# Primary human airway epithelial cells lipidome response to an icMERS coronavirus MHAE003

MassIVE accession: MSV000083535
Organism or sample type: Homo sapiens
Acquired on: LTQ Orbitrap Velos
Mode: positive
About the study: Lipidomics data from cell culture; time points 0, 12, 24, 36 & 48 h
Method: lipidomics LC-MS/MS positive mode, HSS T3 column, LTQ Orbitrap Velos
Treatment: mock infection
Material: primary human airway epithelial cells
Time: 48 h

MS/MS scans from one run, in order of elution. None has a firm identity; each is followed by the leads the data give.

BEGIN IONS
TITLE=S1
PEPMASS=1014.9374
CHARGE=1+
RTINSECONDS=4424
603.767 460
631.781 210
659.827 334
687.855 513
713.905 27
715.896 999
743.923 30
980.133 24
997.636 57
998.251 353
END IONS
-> Best ion formula, uncertain: C65H124NO6+. This scan alone may not settle the call.

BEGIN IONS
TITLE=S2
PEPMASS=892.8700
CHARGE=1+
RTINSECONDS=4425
173.096 255 C12H13O+
174.099 30
177.092 20
201.127 999 C14H17O+
202.130 163
203.143 22
219.138 66 C14H19O2+
243.174 25
806.514 22
END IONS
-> Best ion formula, uncertain: C57H114NO5+.

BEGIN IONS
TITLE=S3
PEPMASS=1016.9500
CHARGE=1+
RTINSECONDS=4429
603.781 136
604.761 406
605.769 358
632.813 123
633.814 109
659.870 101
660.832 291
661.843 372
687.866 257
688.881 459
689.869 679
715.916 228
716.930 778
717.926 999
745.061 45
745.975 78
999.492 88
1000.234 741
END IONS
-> Best ion formula, uncertain: C65H124NO6+. What was isolated is the M+2 isotope of that ion.

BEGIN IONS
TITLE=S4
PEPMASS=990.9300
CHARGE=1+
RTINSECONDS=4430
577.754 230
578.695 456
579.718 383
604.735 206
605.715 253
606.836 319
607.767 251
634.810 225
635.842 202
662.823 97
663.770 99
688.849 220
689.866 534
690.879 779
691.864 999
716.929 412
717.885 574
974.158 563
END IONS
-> Best ion formula, uncertain: C63H122NO6+. What was isolated is the M+2 isotope of that ion.

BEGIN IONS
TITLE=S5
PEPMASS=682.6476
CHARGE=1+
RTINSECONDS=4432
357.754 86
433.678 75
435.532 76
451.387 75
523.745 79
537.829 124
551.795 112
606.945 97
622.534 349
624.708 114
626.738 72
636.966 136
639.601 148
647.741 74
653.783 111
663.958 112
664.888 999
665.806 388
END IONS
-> Best ion formula, uncertain: C46H84NO2+. This scan alone may not settle the call.

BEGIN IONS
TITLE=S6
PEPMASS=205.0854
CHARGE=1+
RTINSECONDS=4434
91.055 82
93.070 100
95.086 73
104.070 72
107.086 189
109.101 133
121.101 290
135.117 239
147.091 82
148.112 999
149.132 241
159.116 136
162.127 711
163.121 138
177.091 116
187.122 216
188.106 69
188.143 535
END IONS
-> Best ion formula, uncertain: C12H13O3+. The call may need more than this one scan.

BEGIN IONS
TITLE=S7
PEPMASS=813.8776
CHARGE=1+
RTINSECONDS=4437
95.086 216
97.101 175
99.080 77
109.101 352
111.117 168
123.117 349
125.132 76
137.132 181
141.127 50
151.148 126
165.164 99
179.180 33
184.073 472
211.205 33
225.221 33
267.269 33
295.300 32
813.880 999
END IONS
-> Low-mass fragments fit 165.164 C12H21+, 151.148 C11H19+, 137.132 C10H17+, 125.132 C9H17+, 123.117 C9H15+, 111.117 C8H15+, 109.101 C8H13+, 97.101 C7H13+, 95.086 C7H11+. No confident formula. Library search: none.

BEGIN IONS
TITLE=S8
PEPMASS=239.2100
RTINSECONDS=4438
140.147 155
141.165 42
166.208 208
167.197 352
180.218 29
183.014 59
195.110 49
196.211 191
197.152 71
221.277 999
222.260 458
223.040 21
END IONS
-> Ion formula C14H27N2O+; adduct and structure open. This scan alone may not settle the call. Some main peaks are unassigned, so the spectrum may be mixed.

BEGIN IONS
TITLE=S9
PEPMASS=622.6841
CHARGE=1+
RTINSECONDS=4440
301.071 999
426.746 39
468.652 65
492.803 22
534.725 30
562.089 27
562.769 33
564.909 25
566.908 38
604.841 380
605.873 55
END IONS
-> Best ion formula, uncertain: C42H88NO+. This scan alone may not settle the call.

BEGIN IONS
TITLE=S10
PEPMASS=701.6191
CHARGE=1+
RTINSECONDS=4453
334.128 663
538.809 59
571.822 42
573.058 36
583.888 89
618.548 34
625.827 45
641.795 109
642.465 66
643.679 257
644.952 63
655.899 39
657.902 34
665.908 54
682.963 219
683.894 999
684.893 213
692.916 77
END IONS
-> Best ion formula, uncertain: C47H82NaO2+. Another ion of the same compound would help confirm this.

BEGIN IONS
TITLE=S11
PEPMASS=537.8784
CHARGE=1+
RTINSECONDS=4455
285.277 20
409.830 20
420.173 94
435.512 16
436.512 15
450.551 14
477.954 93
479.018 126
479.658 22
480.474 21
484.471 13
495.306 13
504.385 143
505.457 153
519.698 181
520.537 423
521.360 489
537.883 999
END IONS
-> Likely inorganic or metal-containing ion. This scan alone may not settle the call. (p = 0.78)

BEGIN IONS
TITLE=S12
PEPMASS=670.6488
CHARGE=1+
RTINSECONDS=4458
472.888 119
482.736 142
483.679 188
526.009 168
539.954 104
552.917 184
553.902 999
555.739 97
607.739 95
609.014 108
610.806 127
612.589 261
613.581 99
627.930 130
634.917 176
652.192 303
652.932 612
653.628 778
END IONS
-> Best ion formula, uncertain: C45H84NO2+.

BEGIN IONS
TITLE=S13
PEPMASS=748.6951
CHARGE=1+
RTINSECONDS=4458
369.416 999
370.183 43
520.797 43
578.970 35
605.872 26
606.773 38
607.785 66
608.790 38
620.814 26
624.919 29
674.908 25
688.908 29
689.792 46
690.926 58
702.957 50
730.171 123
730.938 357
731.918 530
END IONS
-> Best ion formula, uncertain: C51H90NO2+.

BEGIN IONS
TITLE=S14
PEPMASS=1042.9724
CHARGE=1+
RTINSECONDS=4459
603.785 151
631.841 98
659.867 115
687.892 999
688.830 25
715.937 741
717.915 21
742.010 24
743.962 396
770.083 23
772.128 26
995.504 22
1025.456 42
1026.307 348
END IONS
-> Best ion formula, uncertain: C67H128NO6+.

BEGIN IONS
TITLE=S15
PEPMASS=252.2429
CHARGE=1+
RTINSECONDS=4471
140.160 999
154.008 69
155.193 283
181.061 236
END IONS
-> Ion formula C15H30N3+; adduct and structure open. This scan alone may not settle the call. Some main peaks are unassigned, so the spectrum may be mixed.

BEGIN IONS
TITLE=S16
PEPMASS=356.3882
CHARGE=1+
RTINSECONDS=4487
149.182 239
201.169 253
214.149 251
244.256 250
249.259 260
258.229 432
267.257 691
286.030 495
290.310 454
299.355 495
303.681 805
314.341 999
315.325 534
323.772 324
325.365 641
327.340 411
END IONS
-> Best ion formula, uncertain: C23H50NO+. Some main peaks are unassigned, so the spectrum may be mixed.

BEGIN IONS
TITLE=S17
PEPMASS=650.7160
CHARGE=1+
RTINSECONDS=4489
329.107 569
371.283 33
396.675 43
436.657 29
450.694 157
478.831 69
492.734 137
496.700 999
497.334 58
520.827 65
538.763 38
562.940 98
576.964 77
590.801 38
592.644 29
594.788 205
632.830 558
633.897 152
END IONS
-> Ion formula C44H92NO+; adduct and structure open. This scan alone may not settle the call.

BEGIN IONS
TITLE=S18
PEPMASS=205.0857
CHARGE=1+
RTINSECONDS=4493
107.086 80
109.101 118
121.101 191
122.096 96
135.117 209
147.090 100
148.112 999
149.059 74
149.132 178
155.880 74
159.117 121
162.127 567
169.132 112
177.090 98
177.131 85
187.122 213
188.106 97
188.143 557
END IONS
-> Best ion formula, uncertain: C12H13O3+. This scan alone may not settle the call.

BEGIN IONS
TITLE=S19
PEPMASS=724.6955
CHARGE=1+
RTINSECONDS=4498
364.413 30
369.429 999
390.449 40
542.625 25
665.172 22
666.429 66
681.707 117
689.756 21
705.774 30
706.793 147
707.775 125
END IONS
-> Best ion formula, uncertain: C49H90NO2+. This scan alone may not settle the call. Some main peaks are unassigned, so the spectrum may be mixed.

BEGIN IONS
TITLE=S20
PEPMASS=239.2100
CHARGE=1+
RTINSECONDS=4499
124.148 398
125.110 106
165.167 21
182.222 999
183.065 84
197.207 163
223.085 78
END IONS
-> Ion formula C14H27N2O+; adduct and structure open. This scan alone may not settle the call. Some main peaks are unassigned, so the spectrum may be mixed.

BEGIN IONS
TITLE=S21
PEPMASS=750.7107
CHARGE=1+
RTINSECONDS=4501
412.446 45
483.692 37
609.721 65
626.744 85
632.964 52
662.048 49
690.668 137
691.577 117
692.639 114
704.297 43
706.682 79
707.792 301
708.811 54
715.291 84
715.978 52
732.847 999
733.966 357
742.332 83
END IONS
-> Best ion formula, uncertain: C51H92NO2+.

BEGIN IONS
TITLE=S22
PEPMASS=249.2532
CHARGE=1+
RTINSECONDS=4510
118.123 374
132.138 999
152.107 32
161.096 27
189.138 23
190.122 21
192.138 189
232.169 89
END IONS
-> Low-mass fragments fit 132.138 C7H18NO+, 118.123 C6H16NO+. No confident formula. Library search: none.

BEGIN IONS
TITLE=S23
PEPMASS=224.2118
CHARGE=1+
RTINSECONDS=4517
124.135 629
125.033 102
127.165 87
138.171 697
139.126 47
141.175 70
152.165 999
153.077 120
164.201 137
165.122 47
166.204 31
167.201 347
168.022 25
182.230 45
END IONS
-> Ion formula C13H26N3+; adduct and structure open. This scan alone may not settle the call. Some main peaks are unassigned, so the spectrum may be mixed.

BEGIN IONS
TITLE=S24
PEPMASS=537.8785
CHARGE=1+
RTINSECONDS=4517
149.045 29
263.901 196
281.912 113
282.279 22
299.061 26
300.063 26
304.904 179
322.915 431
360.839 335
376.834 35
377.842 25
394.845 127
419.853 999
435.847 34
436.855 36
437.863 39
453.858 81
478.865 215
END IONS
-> Likely inorganic or metal-containing ion. (p = 0.80)

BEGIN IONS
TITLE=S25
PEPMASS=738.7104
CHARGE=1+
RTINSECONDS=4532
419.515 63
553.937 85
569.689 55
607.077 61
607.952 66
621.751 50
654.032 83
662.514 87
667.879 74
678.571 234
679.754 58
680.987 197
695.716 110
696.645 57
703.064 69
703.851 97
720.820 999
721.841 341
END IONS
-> Best ion formula, uncertain: C50H92NO2+.
